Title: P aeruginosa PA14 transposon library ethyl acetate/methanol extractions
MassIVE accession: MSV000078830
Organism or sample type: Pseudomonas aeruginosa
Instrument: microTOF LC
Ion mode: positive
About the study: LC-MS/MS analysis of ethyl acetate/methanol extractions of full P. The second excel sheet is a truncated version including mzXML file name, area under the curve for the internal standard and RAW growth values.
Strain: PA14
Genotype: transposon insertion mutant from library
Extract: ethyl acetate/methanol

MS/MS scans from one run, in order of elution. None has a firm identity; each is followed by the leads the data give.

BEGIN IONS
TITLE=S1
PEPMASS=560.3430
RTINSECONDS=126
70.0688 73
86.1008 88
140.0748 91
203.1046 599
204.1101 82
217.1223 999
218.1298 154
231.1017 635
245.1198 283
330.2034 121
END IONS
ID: Ion formula probably C24H46N7O8+. The call may need more than this one scan. Estimated probability 0.60.
Assigned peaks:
  330.2034 C15H28N3O5+
  231.1017 C14H15O3+
  218.1298 C12H16N3O+
  217.1223 C14H17O2+

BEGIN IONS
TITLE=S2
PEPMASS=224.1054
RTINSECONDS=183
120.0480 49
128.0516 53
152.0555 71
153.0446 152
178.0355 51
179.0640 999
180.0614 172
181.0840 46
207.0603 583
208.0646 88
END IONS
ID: Composition C13H15NNaO+; not identified further. This ion alone may not settle the call. Some main peaks are unassigned, so the spectrum may be mixed.

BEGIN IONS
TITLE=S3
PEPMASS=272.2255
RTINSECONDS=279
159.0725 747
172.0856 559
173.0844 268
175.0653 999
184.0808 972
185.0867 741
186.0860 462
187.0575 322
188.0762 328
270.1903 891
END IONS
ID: Ion formula probably C15H30NO3+. This scan alone may not settle the call. Some main peaks are unassigned, so the spectrum may be mixed.

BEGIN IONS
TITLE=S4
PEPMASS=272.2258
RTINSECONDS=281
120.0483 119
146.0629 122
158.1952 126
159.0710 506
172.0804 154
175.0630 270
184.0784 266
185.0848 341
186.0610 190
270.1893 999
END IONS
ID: Ion formula probably C15H30NO3+. This scan alone may not settle the call. Some main peaks are unassigned, so the spectrum may be mixed.

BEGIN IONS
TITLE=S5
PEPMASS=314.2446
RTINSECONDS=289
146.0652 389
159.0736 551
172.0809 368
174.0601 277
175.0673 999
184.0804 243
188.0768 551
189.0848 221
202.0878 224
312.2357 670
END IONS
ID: Ion formula probably C21H32NO+. Some main peaks are unassigned, so the spectrum may be mixed.

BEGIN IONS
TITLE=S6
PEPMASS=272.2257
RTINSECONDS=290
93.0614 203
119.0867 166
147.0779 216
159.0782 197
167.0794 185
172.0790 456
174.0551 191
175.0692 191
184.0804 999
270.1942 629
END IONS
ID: Ion formula probably C15H30NO3+. This scan alone may not settle the call.

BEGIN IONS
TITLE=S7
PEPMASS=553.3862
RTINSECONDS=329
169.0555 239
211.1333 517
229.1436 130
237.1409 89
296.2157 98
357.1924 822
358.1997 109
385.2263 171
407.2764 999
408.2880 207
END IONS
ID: Ion formula probably C33H54NaO5+. This ion alone may not settle the call. Estimated probability 0.80.
Assigned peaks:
  211.1333 C12H19O3+

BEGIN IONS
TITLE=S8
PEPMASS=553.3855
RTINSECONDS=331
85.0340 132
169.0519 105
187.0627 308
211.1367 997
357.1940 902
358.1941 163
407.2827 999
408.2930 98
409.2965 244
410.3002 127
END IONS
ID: Ion formula probably C33H54NaO5+. This ion alone may not settle the call.

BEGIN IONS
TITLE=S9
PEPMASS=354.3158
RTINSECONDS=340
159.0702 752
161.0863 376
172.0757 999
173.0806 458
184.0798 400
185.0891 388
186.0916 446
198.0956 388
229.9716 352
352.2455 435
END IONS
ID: Ion formula probably C23H41NNa+. This ion alone may not settle the call.

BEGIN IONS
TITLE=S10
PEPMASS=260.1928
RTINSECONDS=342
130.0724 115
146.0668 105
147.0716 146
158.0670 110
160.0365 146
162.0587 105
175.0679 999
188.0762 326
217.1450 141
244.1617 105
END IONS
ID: Reads as calcium adduct ion (CaC12H30NO2+). Estimated probability 0.53.
